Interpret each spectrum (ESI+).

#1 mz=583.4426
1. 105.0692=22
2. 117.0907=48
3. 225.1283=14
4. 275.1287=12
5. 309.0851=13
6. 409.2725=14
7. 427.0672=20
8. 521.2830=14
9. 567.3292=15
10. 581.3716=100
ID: Main product ions: 117.0907 C6H13O2+, 105.0692 C8H9+. Best ion formula, uncertain: C30H63O10+. Much of the strong signal is not assigned to this ion. It comes off at 7.7 min.

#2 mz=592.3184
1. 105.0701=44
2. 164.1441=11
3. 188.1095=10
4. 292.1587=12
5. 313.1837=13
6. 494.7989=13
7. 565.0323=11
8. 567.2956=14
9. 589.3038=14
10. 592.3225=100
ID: By mass alone: 164.1441 C11H18N+, 105.0701 C8H9+. No confident formula. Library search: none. It comes off at 7.8 min.

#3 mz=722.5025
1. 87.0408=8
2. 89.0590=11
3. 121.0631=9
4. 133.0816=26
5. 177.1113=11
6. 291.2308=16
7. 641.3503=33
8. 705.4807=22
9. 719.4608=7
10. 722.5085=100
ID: The ion is C37H72NO12+. This scan alone may not settle the call. It comes off at 8.1 min.

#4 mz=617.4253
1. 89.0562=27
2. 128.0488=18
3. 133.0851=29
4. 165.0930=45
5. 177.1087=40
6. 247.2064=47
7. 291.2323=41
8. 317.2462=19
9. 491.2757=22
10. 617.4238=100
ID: Tentatively Nonoxynol-9, CCCCCCCCCc1ccc(OCCOCCOCCOCCOCCOCCOCCOCCOCCO)cc1 (C33H60O10, [M+H]+). Much of the strong signal is not assigned to this ion. It comes off at 8.2 min.

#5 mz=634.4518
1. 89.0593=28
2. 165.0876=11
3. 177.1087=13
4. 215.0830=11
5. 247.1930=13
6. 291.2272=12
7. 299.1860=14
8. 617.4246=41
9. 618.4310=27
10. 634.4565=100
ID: Losses from the precursor: NH3 to 617.4246. Assigned ions: 617.4246 C33H61O10+, 89.0593 C4H9O2+. Best ion formula, uncertain: C33H64NO10+. (p = 0.89). It comes off at 8.2 min.

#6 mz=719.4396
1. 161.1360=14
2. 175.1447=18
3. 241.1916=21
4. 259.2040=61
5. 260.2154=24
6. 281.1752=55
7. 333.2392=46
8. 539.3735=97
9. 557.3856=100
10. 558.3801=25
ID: Losses from the precursor: C6H10O5 to 557.3856, C6H12O6 to 539.3735. No confident formula. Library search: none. It comes off at 7.8 min.

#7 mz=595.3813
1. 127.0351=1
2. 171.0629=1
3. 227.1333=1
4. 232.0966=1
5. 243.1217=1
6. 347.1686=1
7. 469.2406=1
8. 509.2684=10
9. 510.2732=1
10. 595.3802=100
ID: Tentatively CCCCCCCCCc1ccc(OCCOCCOCCOCCOCCOCCOCCOCCO)cc1 (C31H56O9, [M+Na]+). This ion alone may not settle the call. (p = 0.58). It comes off at 8.2 min.

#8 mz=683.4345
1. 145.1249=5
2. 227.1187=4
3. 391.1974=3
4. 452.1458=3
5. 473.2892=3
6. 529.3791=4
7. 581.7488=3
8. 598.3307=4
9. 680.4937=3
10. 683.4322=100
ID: Best ion formula, uncertain: C35H64NaO11+. This ion alone may not settle the call. It comes off at 8.0 min.

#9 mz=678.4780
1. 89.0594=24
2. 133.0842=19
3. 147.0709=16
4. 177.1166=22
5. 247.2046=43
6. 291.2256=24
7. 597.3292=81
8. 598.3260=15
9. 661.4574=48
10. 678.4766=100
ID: Assigned ions: 247.2046 C17H27O+, 133.0842 C6H13O3+, 89.0594 C4H9O2+. Likely formula C35H64O11 ([M+NH4]+, ion C35H68NO11+). It comes off at 8.1 min.

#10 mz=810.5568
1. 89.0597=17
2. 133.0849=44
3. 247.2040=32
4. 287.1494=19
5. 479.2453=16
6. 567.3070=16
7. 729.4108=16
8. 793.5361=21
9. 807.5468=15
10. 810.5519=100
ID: Main product ions: 479.2453 C22H39O11+, 287.1494 C14H23O6+, 247.2040 C17H27O+, 133.0849 C6H13O3+, 89.0597 C4H9O2+. Best ion formula, uncertain: C41H80NO14+. (p = 0.58). It comes off at 8.1 min.

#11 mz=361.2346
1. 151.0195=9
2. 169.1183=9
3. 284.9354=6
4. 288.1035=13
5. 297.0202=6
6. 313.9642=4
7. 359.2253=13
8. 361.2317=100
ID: Best ion formula, uncertain: C20H34NaO4+. This scan alone may not settle the call. It comes off at 7.9 min.

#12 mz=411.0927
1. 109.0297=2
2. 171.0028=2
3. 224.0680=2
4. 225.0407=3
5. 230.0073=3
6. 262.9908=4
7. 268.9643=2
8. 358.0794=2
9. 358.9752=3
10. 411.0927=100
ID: Best ion formula, uncertain: C22H16N2NaO5+. This scan alone may not settle the call. It comes off at 8.0 min.

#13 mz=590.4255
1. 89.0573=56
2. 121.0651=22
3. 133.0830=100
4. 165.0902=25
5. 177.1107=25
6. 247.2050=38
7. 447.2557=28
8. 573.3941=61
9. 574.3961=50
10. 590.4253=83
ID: Losses from the precursor: NH3 to 573.3941. Peaks explained: 574.3961 C30H56NO9+, 573.3941 C31H57O9+. Best ion formula, uncertain: C31H60NO9+. (p = 0.75). It comes off at 8.2 min.

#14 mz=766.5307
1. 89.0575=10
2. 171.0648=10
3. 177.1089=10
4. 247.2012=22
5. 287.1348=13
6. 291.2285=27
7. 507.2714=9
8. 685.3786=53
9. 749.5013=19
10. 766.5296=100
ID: Losses from the precursor: NH3 to 749.5013. Best ion formula, uncertain: C39H76NO13+. This scan alone may not settle the call. It comes off at 8.1 min.

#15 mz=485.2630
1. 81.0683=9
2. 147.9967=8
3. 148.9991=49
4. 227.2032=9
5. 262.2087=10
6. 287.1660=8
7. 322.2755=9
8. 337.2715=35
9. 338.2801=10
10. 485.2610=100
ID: Best ion formula, uncertain: C23H43NaO7P+. (p = 0.58). It comes off at 7.9 min.
Possible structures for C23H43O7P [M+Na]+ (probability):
- CCCCCC=CCC=CCCCCCCCC(=O)OCC(O)COP(=O)(O)OCC (38%)
- other (62%)

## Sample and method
Sample origin: Citrus sinensis
Instrument: maXis 4G
Preparation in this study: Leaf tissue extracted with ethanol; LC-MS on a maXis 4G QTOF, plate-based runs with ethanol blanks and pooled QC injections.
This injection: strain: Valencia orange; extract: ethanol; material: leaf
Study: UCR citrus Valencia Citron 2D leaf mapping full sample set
